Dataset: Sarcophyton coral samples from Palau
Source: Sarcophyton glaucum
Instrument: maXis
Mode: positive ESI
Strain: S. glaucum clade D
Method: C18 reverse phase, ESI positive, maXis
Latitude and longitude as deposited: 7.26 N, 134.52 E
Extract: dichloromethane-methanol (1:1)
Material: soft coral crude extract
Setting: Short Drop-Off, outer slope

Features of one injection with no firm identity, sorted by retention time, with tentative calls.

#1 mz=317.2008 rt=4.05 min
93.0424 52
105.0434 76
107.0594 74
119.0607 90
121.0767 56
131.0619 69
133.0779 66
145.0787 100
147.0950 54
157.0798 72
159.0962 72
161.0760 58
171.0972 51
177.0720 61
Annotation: By mass alone: 119.0607 C7H7N2+.

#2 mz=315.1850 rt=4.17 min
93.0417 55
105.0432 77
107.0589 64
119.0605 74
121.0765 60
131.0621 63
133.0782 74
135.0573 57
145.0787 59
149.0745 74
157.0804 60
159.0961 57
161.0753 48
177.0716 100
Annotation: By mass alone: 119.0605 C7H7N2+.

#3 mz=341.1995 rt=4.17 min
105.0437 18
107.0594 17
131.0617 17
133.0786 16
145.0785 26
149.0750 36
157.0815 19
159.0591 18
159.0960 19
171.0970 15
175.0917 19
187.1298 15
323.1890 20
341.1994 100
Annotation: Losses from the precursor: H2O to 323.1890.

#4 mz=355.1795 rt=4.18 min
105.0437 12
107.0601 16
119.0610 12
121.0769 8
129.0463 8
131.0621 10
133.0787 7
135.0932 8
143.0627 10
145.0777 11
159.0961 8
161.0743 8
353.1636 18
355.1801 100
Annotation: By mass alone: 107.0601 C6H7N2+.

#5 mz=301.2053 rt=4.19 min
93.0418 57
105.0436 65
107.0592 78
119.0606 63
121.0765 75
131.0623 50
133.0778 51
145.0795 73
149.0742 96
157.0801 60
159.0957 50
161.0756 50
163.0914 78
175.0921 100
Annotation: Unknown.

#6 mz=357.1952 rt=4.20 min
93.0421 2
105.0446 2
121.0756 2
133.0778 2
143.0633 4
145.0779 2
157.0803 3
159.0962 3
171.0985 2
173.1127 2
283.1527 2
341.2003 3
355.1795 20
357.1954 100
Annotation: By mass alone: 105.0446 C6H5N2+.

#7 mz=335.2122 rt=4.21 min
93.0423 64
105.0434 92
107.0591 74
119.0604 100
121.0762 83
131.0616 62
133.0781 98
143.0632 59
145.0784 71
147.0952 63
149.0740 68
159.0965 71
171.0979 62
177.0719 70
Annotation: By mass alone: 119.0604 C7H7N2+.

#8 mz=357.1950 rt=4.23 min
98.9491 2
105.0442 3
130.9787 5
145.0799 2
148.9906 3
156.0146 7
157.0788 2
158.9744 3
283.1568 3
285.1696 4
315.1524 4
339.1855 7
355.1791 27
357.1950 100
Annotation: By mass alone: 105.0442 C6H5N2+.

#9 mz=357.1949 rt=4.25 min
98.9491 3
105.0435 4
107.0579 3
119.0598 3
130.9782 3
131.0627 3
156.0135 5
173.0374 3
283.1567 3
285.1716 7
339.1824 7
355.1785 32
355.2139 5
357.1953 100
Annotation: Likely iron adduct ion: FeC15H36NO3Na+. A better scan would help confirm this. Estimated probability 0.60.

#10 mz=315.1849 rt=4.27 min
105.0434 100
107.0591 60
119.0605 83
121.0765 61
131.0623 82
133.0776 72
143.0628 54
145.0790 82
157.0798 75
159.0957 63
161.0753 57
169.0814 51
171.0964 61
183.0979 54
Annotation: By mass alone: 119.0605 C7H7N2+.

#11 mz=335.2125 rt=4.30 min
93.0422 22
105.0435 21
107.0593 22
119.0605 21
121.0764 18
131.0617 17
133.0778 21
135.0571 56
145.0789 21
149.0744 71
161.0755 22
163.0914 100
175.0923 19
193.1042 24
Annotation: By mass alone: 119.0605 C7H7N2+.

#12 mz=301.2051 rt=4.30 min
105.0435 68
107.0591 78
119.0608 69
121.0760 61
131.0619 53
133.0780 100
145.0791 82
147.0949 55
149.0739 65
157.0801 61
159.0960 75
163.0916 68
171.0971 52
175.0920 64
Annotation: No confident match or formula.

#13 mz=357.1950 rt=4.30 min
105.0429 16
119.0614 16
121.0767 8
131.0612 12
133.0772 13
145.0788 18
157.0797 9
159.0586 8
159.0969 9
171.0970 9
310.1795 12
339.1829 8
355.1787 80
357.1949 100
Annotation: Formula candidates: C17H30N2O4P+ 0.33.

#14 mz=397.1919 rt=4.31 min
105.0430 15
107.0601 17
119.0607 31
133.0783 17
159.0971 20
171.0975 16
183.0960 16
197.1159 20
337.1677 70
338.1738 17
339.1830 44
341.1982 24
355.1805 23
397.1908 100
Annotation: Losses from the precursor: C2H2O to 355.1805. By mass alone: 119.0607 C7H7N2+, 107.0601 C6H7N2+.

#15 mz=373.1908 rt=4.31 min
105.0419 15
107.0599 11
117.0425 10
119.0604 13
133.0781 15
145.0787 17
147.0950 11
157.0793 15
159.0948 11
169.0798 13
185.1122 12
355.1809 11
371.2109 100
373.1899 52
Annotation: By mass alone: 119.0604 C7H7N2+, 107.0599 C6H7N2+.
